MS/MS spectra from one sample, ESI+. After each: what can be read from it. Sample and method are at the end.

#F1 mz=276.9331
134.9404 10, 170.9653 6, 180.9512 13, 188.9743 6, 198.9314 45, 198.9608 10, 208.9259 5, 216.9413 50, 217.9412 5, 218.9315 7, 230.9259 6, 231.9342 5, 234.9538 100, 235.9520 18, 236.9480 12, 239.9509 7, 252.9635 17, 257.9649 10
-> Reads as inorganic or metal-containing ion. (p = 0.80). It comes off at 3.2 min.

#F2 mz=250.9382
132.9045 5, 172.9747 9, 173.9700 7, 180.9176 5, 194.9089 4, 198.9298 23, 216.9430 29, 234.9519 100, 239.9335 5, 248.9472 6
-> Reads as inorganic or metal-containing ion. (p = 0.80). It comes off at 2.1 min.

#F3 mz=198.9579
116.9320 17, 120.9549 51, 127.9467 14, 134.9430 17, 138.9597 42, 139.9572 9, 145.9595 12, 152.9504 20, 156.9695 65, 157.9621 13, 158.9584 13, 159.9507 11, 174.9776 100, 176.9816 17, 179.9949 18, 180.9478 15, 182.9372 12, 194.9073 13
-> Reads as inorganic or metal-containing ion. (p = 0.80). It comes off at 2.7 min.

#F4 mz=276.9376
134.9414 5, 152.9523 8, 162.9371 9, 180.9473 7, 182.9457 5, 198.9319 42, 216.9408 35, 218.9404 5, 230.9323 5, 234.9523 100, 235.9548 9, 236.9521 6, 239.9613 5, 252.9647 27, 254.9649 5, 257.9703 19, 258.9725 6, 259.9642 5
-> Reads as inorganic or metal-containing ion. (p = 0.80). It comes off at 4.0 min.

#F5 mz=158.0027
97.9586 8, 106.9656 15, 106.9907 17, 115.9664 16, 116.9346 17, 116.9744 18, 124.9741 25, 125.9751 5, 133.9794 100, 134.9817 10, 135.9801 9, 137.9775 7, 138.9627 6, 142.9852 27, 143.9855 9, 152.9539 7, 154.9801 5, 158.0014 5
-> Reads as inorganic or metal-containing ion. (p = 0.80). It comes off at 2.3 min.

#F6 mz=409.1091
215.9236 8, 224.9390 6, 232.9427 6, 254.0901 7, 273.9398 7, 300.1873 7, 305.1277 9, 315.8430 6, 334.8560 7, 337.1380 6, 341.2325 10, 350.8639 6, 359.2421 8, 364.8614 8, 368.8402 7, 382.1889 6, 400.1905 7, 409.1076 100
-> Composition C22H18N4NaOS+; not identified further. Another ion of the same compound would help confirm this. It comes off at 3.9 min.

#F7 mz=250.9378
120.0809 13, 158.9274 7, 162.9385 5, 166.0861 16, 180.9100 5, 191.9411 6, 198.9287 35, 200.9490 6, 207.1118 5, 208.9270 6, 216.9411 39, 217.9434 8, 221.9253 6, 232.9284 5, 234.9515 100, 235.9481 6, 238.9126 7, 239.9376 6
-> Reads as inorganic or metal-containing ion. (p = 0.80). It comes off at 1.4 min.

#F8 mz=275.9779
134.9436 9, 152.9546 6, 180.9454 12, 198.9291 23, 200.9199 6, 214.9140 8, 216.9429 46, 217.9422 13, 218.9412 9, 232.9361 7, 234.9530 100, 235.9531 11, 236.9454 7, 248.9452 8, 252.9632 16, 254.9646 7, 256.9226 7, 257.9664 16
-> Reads as inorganic or metal-containing ion. (p = 0.80). It comes off at 5.1 min.

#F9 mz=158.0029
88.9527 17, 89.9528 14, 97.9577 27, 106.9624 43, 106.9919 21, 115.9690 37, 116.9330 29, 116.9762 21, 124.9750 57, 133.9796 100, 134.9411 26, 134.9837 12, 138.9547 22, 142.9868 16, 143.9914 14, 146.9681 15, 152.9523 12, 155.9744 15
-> Reads as inorganic or metal-containing ion. (p = 0.80). It comes off at 1.7 min.

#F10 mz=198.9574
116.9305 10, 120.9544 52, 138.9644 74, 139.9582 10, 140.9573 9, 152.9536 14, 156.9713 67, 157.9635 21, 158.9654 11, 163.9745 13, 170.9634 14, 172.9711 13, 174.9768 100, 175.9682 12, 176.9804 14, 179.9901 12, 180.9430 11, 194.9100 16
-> Reads as inorganic or metal-containing ion. (p = 0.80). It comes off at 5.5 min.

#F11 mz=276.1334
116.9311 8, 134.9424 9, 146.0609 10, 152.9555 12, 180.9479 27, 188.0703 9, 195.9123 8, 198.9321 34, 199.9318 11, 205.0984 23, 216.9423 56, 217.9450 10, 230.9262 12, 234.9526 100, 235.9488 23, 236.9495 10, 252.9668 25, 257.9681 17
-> Reads as inorganic or metal-containing ion. (p = 0.80). It comes off at 3.0 min.

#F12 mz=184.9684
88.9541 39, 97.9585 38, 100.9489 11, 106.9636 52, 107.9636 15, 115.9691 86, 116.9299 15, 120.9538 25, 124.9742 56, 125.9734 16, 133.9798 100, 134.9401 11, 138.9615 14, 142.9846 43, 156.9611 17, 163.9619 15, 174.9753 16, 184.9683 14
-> Reads as inorganic or metal-containing ion. (p = 0.80). It comes off at 3.5 min.

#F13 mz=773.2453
159.0011 5, 185.1269 5, 264.1704 5 (C14H22N3O2+), 268.1659 4, 309.1671 5, 356.0215 5, 356.0856 91, 357.0857 11, 357.1373 5, 358.0847 5, 387.1263 100, 388.1322 22, 389.1258 13, 390.1243 6, 558.9749 5, 604.7443 5, 624.2110 5, 657.8218 5
-> Best ion formula, uncertain: C44H37N8O2S2+. Class: Thioethers. (p = 0.79). It comes off at 3.9 min.

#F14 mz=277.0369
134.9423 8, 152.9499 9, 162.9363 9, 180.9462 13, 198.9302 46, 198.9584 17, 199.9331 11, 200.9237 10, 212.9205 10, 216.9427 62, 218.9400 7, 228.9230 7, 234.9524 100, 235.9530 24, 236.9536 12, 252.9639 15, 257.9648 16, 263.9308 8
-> Reads as inorganic or metal-containing ion. (p = 0.80). It comes off at 4.7 min.

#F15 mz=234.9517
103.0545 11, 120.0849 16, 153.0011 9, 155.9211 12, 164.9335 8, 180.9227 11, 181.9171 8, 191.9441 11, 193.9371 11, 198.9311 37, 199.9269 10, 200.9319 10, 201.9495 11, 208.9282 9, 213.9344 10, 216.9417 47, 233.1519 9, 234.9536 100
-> Mass differences fit H2O to 216.9417, 2 H2O to 198.9311. No formula scored well. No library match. It comes off at 0.6 min.

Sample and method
MS platform: maXis
Clinical group: chronic periodontitis
Method: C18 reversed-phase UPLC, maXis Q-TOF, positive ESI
Time: day 14 (visit 2)
Title: Periodontitis
Keywords: periodontitis
